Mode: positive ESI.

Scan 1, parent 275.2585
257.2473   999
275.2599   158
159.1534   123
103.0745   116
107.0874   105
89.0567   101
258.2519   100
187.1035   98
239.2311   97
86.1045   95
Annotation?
Ion formula probably C16H35O3+. Confidence 0.81. tR 7.7 min.
Assigned peaks: 275.2599: C16H35O3+ (precursor); 257.2473: C16H33O2+ loss of H2O; 103.0745: C5H11O2+

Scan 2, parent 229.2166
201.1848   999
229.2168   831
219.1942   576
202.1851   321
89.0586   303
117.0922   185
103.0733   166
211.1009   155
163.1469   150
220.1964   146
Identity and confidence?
Ion C14H29O2+, likely [M+H]+ of C14H28O2; structure open. tR 7.7 min.

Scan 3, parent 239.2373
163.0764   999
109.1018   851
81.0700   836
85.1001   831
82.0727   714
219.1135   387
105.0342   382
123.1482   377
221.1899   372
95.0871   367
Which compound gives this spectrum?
Ion formula probably C16H31O+. Much of the strong signal is not assigned to this ion. tR 7.8 min.

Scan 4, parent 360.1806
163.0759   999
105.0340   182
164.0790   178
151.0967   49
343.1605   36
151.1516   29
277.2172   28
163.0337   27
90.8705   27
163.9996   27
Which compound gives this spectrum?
Composition C20H26NO5+; not identified further. A better scan would help confirm this. Confidence 0.96. tR 7.8 min.
Assigned peaks: 163.0759: C10H11O2+; 151.0967: C6H15O4+; 105.0340: C7H5O+

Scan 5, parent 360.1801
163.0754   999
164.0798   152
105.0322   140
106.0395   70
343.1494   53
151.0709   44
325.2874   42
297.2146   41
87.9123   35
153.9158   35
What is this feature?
Likely Di(propylene glycol) dibenzoate, CC(COCC(C)OC(=O)c1ccccc1)OC(=O)c1ccccc1 or a close isomer (C20H22O5, [M+NH4]+). Likely class: Benzene and substituted derivatives. A better scan would help confirm this. Confidence 0.79. tR 7.9 min.
Assigned peaks: 163.0754: C10H11O2+
Ranked candidates for C20H22O5 [M+NH4]+: Di(propylene glycol) dibenzoate, CC(COCC(C)OC(=O)c1ccccc1)OC(=O)c1ccccc1 (46%); 2-(2-benzoyloxypropoxy)propyl benzoate, CC(COC(=O)c1ccccc1)OCC(C)OC(=O)c1ccccc1 (19%); 2-(1-benzoyloxypropan-2-yloxy)propyl benzoate, CC(COC(=O)c1ccccc1)OC(C)COC(=O)c1ccccc1 (9%); 3-(3-benzoyloxypropoxy)propyl benzoate, O=C(OCCCOCCCOC(=O)c1ccccc1)c1ccccc1 (8%); not listed (18%)

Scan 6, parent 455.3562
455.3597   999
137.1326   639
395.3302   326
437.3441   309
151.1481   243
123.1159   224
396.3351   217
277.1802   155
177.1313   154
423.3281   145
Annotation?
Neutral losses: H2O to 437.3441, CH4O to 423.3281. By mass alone: 151.1481 C11H19+, 137.1326 C10H17+. tR 8.0 min.

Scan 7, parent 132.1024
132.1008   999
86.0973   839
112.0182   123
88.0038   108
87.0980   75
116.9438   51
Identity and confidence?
Ion C6H14NO2+, likely [M+H]+ of C6H13NO2; structure open. Likely class: Carboxylic acids and derivatives. A better scan would help confirm this. Confidence 0.93. tR 8.0 min.
Assigned peaks: 132.1008: C6H14NO2+ (precursor); 86.0973: C5H12N+ loss of CH2O2
Ranked candidates for C6H13NO2 [M+H]+: Leucine, CC(C)CC(N)C(=O)O (45%); Isoleucine, CCC(C)C(N)C(=O)O (9%); not listed (46%)

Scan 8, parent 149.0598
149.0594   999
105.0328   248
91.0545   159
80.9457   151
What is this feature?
Ion C9H9O2+, likely [M+H]+ of C9H8O2; structure open. Confidence 0.87. tR 8.1 min.
Assigned peaks: 149.0594: C9H9O2+ (precursor); 105.0328: C7H5O+ loss of C2H4O; 91.0545: C7H7+ loss of C2H2O2
Ranked candidates for C9H8O2 [M+H]+: Vinyl benzoate, C=COC(=O)c1ccccc1 (25%); 4a,8a-dihydrochromen-4-one, O=C1C=COC2C=CC=CC12 (8%); 1-cyclohexa-1,5-dien-3-yn-1-yloxypropan-2-one, CC(=O)COc1cc#ccc1 (4%); not listed (63%)

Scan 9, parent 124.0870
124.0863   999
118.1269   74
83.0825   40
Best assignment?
Ion formula probably C6H10N3+. A better scan would help confirm this. tR 8.1 min.

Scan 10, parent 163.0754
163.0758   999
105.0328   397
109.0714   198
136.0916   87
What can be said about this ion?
Ion C10H11O2+, likely [M+H]+ of C10H10O2; structure open. Confidence 0.84. tR 8.1 min.
Assigned peaks: 163.0758: C10H11O2+ (precursor); 105.0328: C7H5O+ loss of C3H6O
Ranked candidates for C10H10O2 [M+H]+: Benzoylacetone, CC(=O)CC(=O)c1ccccc1 (25%); Allyl benzoate, C=CCOC(=O)c1ccccc1 (13%); [6-(2-methoxyethenyl)cyclohexa-2,4-dien-1-ylidene]methanone, COC=CC1C=CC=CC1=C=O (9%); not listed (53%)

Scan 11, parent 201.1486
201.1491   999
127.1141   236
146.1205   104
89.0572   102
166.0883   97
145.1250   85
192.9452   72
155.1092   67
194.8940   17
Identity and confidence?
Ion formula probably C11H21O3+. A better scan would help confirm this. tR 8.2 min.

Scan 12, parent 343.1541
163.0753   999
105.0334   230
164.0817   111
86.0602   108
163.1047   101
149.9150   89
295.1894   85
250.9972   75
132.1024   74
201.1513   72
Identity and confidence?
[M+H]+ of C20H22O5; best candidate, uncertain: Di(propylene glycol) dibenzoate, CC(COCC(C)OC(=O)c1ccccc1)OC(=O)c1ccccc1. Confidence 0.54. tR 8.2 min.
Assigned peaks: 163.0753: C10H11O2+; 105.0334: C7H5O+
Ranked candidates for C20H22O5 [M+H]+: Di(propylene glycol) dibenzoate, CC(COCC(C)OC(=O)c1ccccc1)OC(=O)c1ccccc1 (54%); 2-(2-benzoyloxypropoxy)propyl benzoate, CC(COC(=O)c1ccccc1)OCC(C)OC(=O)c1ccccc1 (8%); 3-(3-benzoyloxypropoxy)propyl benzoate, O=C(OCCCOCCCOC(=O)c1ccccc1)c1ccccc1 (6%); not listed (32%)

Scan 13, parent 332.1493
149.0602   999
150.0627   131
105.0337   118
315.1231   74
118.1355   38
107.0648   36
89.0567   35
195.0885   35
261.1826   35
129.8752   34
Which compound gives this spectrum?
Ion formula probably C18H22NO5+. A better scan would help confirm this. Confidence 0.84. tR 8.4 min.
Assigned peaks: 315.1231: C18H19O5+ loss of NH3; 149.0602: C9H9O2+; 105.0337: C7H5O+

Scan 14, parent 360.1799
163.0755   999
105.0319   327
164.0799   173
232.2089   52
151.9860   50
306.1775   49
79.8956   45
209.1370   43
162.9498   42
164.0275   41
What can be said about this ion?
Composition C20H26NO5+; not identified further. A better scan would help confirm this. Confidence 0.92. tR 8.5 min.
Assigned peaks: 163.0755: C10H11O2+

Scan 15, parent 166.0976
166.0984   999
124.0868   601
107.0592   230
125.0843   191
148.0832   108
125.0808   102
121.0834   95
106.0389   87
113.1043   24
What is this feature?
Ion C8H12N3O+, likely [M+H]+ of C8H11N3O; structure open. A better scan would help confirm this. Confidence 0.79. tR 8.6 min.
Assigned peaks: 166.0984: C8H12N3O+ (precursor); 124.0868: C6H10N3+ loss of C2H2O
Ranked candidates for C8H11N3O [M+H]+: N-(2,5-dimethylpyrimidin-4-yl)acetamide, CC(=O)Nc1nc(C)ncc1C (in silico) (7%); CC(=O)Nc1cnc(C)nc1C (in silico) (3%); CC(=O)Nc1nc(C)cnc1C (in silico) (3%); not listed (87%)

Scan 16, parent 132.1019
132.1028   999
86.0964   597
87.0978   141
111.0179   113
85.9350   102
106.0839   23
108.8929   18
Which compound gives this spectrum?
Ion C6H14NO2+, likely [M+H]+ of C6H13NO2; structure open. Likely class: Carboxylic acids and derivatives. A better scan would help confirm this. Confidence 0.93. tR 8.6 min.
Assigned peaks: 132.1028: C6H14NO2+ (precursor); 86.0964: C5H12N+ loss of CH2O2
Ranked candidates for C6H13NO2 [M+H]+: Leucine, CC(C)CC(N)C(=O)O (45%); Isoleucine, CCC(C)C(N)C(=O)O (9%); not listed (46%)

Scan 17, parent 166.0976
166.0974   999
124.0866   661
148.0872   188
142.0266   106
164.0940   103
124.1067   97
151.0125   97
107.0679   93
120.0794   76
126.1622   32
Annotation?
Ion formula probably C8H12N3O+. Confidence 0.65. tR 8.8 min.
Assigned peaks: 166.0974: C8H12N3O+ (precursor); 148.0872: C8H10N3+ loss of H2O; 124.0866: C6H10N3+ loss of C2H2O
Ranked candidates for C8H11N3O [M+H]+: CC(=O)Nc1ccc(C)c(N)n1 (in silico) (6%); CC(=O)Nc1nc(N)ccc1C (in silico) (3%); CC(=O)Nc1cc(C)cc(N)n1 (in silico) (3%); not listed (88%)

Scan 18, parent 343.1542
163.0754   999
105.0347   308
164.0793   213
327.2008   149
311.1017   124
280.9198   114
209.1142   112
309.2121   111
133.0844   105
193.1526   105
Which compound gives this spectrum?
Likely Di(propylene glycol) dibenzoate, CC(COCC(C)OC(=O)c1ccccc1)OC(=O)c1ccccc1 or a close isomer (C20H22O5, [M+H]+). tR 8.8 min.

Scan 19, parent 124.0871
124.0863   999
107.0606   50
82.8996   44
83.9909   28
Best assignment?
Ion C6H10N3+, likely [M+H]+ of C6H9N3; structure open. tR 8.8 min.

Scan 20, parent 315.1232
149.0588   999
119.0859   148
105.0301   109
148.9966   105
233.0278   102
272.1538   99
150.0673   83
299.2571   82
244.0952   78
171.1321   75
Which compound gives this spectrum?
Ion formula probably C18H19O5+. Confidence 0.68. tR 8.9 min.
Assigned peaks: 149.0588: C9H9O2+; 119.0859: C9H11+
Ranked candidates for C18H18O5 [M+H]+: Diethylene glycol dibenzoate, O=C(OCCOCCOC(=O)c1ccccc1)c1ccccc1 (42%); not listed (58%)

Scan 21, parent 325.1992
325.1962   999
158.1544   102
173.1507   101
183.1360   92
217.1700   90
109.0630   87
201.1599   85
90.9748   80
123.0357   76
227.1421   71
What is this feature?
Ion formula probably C16H30NaO5+. A better scan would help confirm this. tR 8.9 min.

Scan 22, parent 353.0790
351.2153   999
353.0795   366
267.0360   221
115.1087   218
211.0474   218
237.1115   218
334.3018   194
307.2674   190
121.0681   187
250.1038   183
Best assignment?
Ion formula probably C18H18KO5+. Another ion of the same compound would help confirm this. Much of the strong signal is not assigned to this ion. tR 8.9 min.

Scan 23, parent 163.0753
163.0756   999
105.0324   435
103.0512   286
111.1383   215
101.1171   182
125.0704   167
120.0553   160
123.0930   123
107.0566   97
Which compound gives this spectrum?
Composition C10H11O2+; not identified further. A better scan would help confirm this. tR 9.0 min.

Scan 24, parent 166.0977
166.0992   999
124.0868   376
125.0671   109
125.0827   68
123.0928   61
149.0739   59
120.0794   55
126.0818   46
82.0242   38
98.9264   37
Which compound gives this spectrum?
Formula candidates: C8H12N3O+ (33% of fragment height). The first would be C8H11N3O as [M+H]+. Neutral losses: C2H2O to 124.0868. tR 9.0 min.

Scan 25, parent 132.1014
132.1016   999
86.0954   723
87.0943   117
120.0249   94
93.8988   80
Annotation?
Composition C6H14NO2+; not identified further. A better scan would help confirm this. tR 9.2 min.

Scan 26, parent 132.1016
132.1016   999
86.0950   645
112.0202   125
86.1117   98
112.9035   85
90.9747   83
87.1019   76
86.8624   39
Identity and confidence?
Composition C6H14NO2+; not identified further. A better scan would help confirm this. tR 9.2 min.

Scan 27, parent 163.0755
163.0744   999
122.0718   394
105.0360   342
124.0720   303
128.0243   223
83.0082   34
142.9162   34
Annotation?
Ion C10H11O2+, likely [M+H]+ of C10H10O2; structure open. tR 9.3 min.

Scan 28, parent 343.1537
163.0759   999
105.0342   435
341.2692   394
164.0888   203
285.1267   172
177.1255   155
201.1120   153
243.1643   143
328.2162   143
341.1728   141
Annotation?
Likely Di(propylene glycol) dibenzoate, CC(COCC(C)OC(=O)c1ccccc1)OC(=O)c1ccccc1 or a close isomer (C20H22O5, [M+H]+). tR 9.4 min.

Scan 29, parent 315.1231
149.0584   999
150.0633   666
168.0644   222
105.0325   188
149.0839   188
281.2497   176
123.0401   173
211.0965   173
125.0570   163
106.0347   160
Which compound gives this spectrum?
Ion C18H19O5+, likely [M+H]+ of C18H18O5; structure open. Much of the strong signal is not assigned to this ion. tR 9.5 min.

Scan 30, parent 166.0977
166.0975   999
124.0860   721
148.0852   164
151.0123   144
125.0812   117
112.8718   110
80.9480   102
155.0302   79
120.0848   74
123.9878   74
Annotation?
Composition C8H12N3O+; not identified further. A better scan would help confirm this. tR 9.5 min.

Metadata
Organism or sample type: Homo sapiens
Acquired on: maXis
Preparation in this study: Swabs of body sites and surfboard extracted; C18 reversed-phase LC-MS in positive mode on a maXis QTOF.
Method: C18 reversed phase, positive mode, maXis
Material: skin swab: Head
Title: Surferbiome Ireland
Keywords: surfer, american gut
